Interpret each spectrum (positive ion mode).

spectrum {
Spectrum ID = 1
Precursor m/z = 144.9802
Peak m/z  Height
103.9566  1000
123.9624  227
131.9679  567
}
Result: Reads as inorganic or metal-containing ion. Retention 7.4 min.

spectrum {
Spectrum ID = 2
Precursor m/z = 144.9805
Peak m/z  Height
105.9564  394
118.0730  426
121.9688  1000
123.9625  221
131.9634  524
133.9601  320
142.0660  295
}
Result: Reads as inorganic or metal-containing ion. Retention 9.2 min.

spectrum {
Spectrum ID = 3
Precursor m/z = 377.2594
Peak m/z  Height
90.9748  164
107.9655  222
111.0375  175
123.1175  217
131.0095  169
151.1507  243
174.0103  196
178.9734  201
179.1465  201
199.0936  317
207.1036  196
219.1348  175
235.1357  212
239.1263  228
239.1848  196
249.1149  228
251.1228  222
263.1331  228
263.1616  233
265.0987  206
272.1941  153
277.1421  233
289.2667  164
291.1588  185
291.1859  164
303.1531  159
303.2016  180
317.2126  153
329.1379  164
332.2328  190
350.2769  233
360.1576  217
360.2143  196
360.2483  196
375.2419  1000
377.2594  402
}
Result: Tentative composition C25H33N2O+. Much of the strong signal is not assigned to this ion. Retention 13.1 min.

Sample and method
Organisms in the study include: Acropora, Porites
Instrument: maXis
This injection: material: coral or algae tissue disc; transect sample: B; setting: Malden island; method: maXis qTOF positive mode; extract: 70% methanol
Dataset: Southern Line Islands Coral Interactions metabolome
